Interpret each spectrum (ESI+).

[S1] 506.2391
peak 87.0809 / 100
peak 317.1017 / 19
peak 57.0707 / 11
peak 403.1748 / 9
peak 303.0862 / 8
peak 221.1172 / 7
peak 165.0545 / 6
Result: Ion formula probably C26H36NO9+. Confidence 0.83. Observed at 272 s.
Assigned peaks: 57.0707: C4H9+ | 87.0809: C5H11O+ | 165.0545: C9H9O3+ | 221.1172: C13H17O3+ | 303.0862: C16H15O6+ | 317.1017: C17H17O6+ | 403.1748: C22H27O7+

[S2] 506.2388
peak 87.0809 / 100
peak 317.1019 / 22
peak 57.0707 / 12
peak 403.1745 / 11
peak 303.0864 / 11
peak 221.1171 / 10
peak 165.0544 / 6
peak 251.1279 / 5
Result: Ion formula probably C26H36NO9+. Confidence 0.83. Observed at 269 s.
Assigned peaks: 57.0707: C4H9+ | 87.0809: C5H11O+ | 165.0544: C9H9O3+ | 221.1171: C13H17O3+ | 251.1279: C14H19O4+ | 303.0864: C16H15O6+ | 317.1019: C17H17O6+ | 403.1745: C22H27O7+

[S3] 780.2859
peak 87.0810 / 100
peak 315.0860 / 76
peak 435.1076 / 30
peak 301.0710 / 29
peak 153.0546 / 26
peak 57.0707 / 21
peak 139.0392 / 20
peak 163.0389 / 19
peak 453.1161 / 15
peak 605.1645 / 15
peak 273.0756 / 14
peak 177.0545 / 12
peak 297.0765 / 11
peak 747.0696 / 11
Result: Ion formula probably C40H46NO15+. Confidence 0.70. Observed at 276 s.
Assigned peaks: 57.0707: C4H9+ | 87.0810: C5H11O+ | 139.0392: C7H7O3+ | 153.0546: C8H9O3+ | 163.0389: C9H7O3+ | 177.0545: C10H9O3+ | 273.0756: C15H13O5+ | 297.0765: C17H13O5+ | 301.0710: C16H13O6+ | 315.0860: C17H15O6+ | 435.1076: C24H19O8+ | 453.1161: C24H21O9+ | 605.1645: C32H29O12+

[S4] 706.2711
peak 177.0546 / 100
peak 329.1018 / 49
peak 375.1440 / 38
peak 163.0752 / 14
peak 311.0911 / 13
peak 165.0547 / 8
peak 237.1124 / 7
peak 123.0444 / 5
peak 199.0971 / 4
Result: Formula candidates: C34H44NO15+ (100% of fragment height). If right, neutral C34H40O15, [M+NH4]+. Assuming C34H44NO15+: main product ions: 375.1440 C20H23O7+, 329.1018 C18H17O6+, 311.0911 C18H15O5+, 237.1124 C13H17O4+, 199.0971 C10H15O4+, 177.0546 C10H9O3+, 165.0547 C9H9O3+, 163.0752 C10H11O2+, 123.0444 C7H7O2+. Observed at 271 s.

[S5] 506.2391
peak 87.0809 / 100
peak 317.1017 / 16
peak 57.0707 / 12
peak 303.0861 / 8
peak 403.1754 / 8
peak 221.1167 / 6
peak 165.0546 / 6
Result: Ion formula probably C26H36NO9+. Confidence 0.83. Observed at 271 s.
Assigned peaks: 57.0707: C4H9+ | 87.0809: C5H11O+ | 165.0546: C9H9O3+ | 221.1167: C13H17O3+ | 303.0861: C16H15O6+ | 317.1017: C17H17O6+ | 403.1754: C22H27O7+

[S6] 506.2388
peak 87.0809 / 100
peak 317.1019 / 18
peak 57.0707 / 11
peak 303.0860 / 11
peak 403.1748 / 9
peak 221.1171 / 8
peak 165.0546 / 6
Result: Ion formula probably C26H36NO9+. Confidence 0.83. Observed at 268 s.
Assigned peaks: 57.0707: C4H9+ | 87.0809: C5H11O+ | 165.0546: C9H9O3+ | 221.1171: C13H17O3+ | 303.0860: C16H15O6+ | 317.1019: C17H17O6+ | 403.1748: C22H27O7+

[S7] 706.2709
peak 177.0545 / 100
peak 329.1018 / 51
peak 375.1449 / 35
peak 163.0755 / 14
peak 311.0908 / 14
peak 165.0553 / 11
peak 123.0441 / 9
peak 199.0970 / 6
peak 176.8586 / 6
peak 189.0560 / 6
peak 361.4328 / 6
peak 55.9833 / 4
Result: Formula candidates: C34H44NO15+ (81% of fragment height). If right, neutral C34H40O15, [M+NH4]+. Assuming C34H44NO15+: fragment formulas: 375.1449 C20H23O7+, 329.1018 C18H17O6+, 311.0908 C18H15O5+, 199.0970 C10H15O4+, 177.0545 C10H9O3+, 165.0553 C9H9O3+, 163.0755 C10H11O2+, 123.0441 C7H7O2+. Observed at 272 s.

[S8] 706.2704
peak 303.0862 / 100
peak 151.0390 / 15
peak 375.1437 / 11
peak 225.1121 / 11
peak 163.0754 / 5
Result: Formula candidates: C34H44NO15+ (100% of fragment height). If right, neutral C34H40O15, [M+NH4]+. Assuming C34H44NO15+: fragments: 375.1437 C20H23O7+, 303.0862 C16H15O6+, 225.1121 C12H17O4+, 163.0754 C10H11O2+, 151.0390 C8H7O3+. Observed at 276 s.

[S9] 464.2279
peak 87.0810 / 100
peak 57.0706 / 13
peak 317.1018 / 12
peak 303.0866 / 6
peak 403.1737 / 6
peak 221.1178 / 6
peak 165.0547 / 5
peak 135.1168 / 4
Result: Ion C24H34NO8+, likely [M+NH4]+ of C24H30O8; structure open. Confidence 0.71. Observed at 268 s.
Assigned peaks: 57.0706: C4H9+ | 87.0810: C5H11O+ | 135.1168: C10H15+ | 165.0547: C9H9O3+ | 221.1178: C13H17O3+ | 303.0866: C16H15O6+ | 317.1018: C17H17O6+ | 403.1737: C22H27O7+

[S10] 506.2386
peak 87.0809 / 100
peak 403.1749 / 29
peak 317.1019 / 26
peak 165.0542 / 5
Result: Ion formula probably C26H36NO9+. Confidence 0.83. Observed at 275 s.
Assigned peaks: 87.0809: C5H11O+ | 165.0542: C9H9O3+ | 317.1019: C17H17O6+ | 403.1749: C22H27O7+

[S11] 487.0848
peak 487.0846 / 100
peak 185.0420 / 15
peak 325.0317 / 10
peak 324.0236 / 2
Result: Tentatively Hyperoside, O=c1c(OC2OC(CO)C(O)C(O)C2O)c(-c2ccc(O)c(O)c2)oc2cc(O)cc(O)c12 or a related isomer (C21H20O12, [M+Na]+). Confidence 0.65. Observed at 273 s.
Candidates for C21H20O12 [M+Na]+, with the chance of each: Hyperoside, O=c1c(OC2OC(CO)C(O)C(O)C2O)c(-c2ccc(O)c(O)c2)oc2cc(O)cc(O)c12: 65% | Isoquercitroside, O=c1c(OC2OC(C(O)CO)C(O)C2O)c(-c2ccc(O)c(O)c2)oc2cc(O)cc(O)c12: 8% | not listed: 27%
Assigned peaks: 185.0420: C6H10NaO5+ | 324.0236: C15H9NaO7+• | 325.0317: C15H10NaO7+ | 487.0846: C21H20NaO12+ (precursor)

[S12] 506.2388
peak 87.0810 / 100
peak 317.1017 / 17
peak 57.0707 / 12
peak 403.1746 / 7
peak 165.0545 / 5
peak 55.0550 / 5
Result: Ion formula probably C26H36NO9+. Confidence 0.83. Observed at 274 s.
Assigned peaks: 55.0550: C4H7+ | 57.0707: C4H9+ | 87.0810: C5H11O+ | 165.0545: C9H9O3+ | 317.1017: C17H17O6+ | 403.1746: C22H27O7+

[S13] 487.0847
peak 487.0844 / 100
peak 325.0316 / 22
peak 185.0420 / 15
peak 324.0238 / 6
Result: Tentatively Hyperoside, O=c1c(OC2OC(CO)C(O)C(O)C2O)c(-c2ccc(O)c(O)c2)oc2cc(O)cc(O)c12 or a related isomer (C21H20O12, [M+Na]+). Likely class: Flavonoids. Confidence 0.65. Observed at 275 s.
Candidates for C21H20O12 [M+Na]+, with the chance of each: Hyperoside, O=c1c(OC2OC(CO)C(O)C(O)C2O)c(-c2ccc(O)c(O)c2)oc2cc(O)cc(O)c12: 65% | Isoquercitroside, O=c1c(OC2OC(C(O)CO)C(O)C2O)c(-c2ccc(O)c(O)c2)oc2cc(O)cc(O)c12: 8% | not listed: 27%
Assigned peaks: 185.0420: C6H10NaO5+ | 324.0238: C15H9NaO7+• | 325.0316: C15H10NaO7+ | 487.0844: C21H20NaO12+ (precursor)

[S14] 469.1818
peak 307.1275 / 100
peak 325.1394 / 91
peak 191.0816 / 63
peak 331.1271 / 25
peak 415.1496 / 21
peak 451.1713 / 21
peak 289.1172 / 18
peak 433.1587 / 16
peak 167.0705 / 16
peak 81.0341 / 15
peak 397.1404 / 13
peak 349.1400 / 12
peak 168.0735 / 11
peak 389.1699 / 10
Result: Ion formula probably C21H29N2O10+. Confidence 0.85. Observed at 268 s.
Assigned peaks: 81.0341: C5H5O+ | 167.0705: C9H11O3+ | 191.0816: C10H11N2O2+ | 289.1172: C15H17N2O4+ | 307.1275: C15H19N2O5+ | 325.1394: C15H21N2O6+ | 331.1271: C14H21NO8+• | 349.1400: C17H21N2O6+ | 389.1699: C20H25N2O6+ | 397.1404: C21H21N2O6+ | 415.1496: C21H23N2O7+ | 433.1587: C21H25N2O8+ | 451.1713: C21H27N2O9+

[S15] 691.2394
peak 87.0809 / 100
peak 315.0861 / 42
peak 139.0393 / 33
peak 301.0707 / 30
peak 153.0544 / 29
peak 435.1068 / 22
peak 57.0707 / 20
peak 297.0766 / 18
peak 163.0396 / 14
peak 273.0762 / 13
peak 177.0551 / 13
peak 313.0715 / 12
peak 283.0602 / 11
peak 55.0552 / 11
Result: Formula candidates: C37H39O13+ (89% of fragment height). If right, neutral C37H38O13, [M+H]+. Assuming C37H39O13+: main product ions: 435.1068 C24H19O8+, 315.0861 C17H15O6+, 313.0715 C17H13O6+, 301.0707 C16H13O6+, 297.0766 C17H13O5+, 283.0602 C16H11O5+, 273.0762 C15H13O5+, 177.0551 C10H9O3+, 163.0396 C9H7O3+, 153.0544 C8H9O3+, 139.0393 C7H7O3+, 87.0809 C5H11O+, 57.0707 C4H9+, 55.0552 C4H7+. Observed at 271 s.

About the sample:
Organism or sample type: Ephedra viridis
Mass spectrometer: Orbitrap Fusion
Study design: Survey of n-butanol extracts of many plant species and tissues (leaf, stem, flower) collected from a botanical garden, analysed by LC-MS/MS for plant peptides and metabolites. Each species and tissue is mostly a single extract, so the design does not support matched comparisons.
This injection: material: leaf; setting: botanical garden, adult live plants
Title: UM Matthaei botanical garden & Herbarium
Tags: Plant peptides
